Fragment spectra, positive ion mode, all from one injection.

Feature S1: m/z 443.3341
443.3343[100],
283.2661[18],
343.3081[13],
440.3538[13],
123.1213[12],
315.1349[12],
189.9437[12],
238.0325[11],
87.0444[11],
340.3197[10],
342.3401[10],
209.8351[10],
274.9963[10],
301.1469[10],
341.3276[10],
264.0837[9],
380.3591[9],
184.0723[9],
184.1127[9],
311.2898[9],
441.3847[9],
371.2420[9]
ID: Precursor loses C5H8O4 to 311.2898. Low-mass fragments fit 87.0444 C4H7O2+. Formula: undetermined. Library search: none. RT 471 s.

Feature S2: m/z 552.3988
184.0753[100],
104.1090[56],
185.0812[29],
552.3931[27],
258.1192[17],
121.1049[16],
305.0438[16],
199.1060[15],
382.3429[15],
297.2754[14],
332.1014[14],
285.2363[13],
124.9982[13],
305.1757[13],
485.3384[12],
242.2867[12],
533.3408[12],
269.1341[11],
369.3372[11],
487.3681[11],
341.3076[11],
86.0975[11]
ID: Composition C28H59NO7P+; not identified further. This scan alone may not settle the call. RT 491 s.

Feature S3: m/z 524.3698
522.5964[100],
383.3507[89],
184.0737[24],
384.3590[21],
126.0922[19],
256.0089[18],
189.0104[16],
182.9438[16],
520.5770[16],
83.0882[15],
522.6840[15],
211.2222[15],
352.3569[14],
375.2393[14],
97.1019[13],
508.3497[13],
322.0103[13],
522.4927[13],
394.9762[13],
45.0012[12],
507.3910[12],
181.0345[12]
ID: Best ion formula, uncertain: C26H55NO7P+. RT 507 s.

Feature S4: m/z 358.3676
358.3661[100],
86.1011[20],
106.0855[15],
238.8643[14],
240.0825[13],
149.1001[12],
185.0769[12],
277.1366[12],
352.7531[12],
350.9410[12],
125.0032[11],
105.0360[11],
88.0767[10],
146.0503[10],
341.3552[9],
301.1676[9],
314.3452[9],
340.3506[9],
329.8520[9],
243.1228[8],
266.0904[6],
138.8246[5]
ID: Best ion formula, uncertain: C22H48NO2+. This scan alone may not settle the call. Much of the strong signal is not assigned to this ion. RT 464 s.

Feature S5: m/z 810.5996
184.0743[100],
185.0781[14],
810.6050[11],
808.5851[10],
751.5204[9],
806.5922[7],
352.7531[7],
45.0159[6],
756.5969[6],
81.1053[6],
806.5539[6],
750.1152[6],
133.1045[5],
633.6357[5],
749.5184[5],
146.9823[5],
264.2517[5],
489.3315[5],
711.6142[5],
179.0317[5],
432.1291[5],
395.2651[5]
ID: Likely the lipid PC 38:4 (C46H84NO8P, [M+H]+). RT 485 s.
Fragment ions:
810.6050 = C46H85NO8P+ (precursor)
756.5969 = C43H83NO7P+
489.3315 = C26H50O6P+

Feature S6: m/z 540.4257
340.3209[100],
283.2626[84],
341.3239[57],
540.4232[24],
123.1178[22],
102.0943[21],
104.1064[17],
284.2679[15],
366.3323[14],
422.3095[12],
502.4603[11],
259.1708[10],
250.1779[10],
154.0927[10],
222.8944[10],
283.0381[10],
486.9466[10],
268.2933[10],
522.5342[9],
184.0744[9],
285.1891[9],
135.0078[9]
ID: Best ion formula, uncertain: C31H58NO6+. RT 469 s.
Fragment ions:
540.4232 = C31H58NO6+ (precursor)
340.3209 = C21H42NO2+
283.2626 = C18H35O2+
259.1708 = C17H23O2+
184.0744 = C12H10NO+
123.1178 = C9H15+
104.1064 = C5H14NO+

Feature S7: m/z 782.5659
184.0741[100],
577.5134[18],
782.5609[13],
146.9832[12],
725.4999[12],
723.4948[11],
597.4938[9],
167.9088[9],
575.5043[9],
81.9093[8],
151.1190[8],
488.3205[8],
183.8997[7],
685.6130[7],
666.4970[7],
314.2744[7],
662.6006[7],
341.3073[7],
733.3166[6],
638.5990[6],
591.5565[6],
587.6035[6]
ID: Likely the lipid PC 36:4 (C44H80NO8P, [M+H]+). RT 470 s.
Fragment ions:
782.5609 = C44H81NO8P+ (precursor)
723.4948 = C41H72O8P+
575.5043 = C37H67O4+
184.0741 = C5H15NO4P+
146.9832 = C4H4O4P+

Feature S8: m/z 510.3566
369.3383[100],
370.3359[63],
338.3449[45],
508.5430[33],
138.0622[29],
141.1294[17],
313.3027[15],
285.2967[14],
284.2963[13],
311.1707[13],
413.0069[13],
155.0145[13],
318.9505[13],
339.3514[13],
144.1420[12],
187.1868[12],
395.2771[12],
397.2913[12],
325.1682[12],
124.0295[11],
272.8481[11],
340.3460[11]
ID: Best ion formula, uncertain: C25H53NO7P+. RT 483 s.

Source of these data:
Source given for the study: Homo sapiens
Mass spectrometer: maXis
Preparation in this study: Isolates cultured in artificial sputum medium in multiwell plates, extracted and analysed by LC-MS/MS on a maXis qTOF.
Medium: artificial sputum medium
Material: culture
Title: CF Strains ASM Media
Keywords: Cystic Fibrosis, isolates, pathogen
Repository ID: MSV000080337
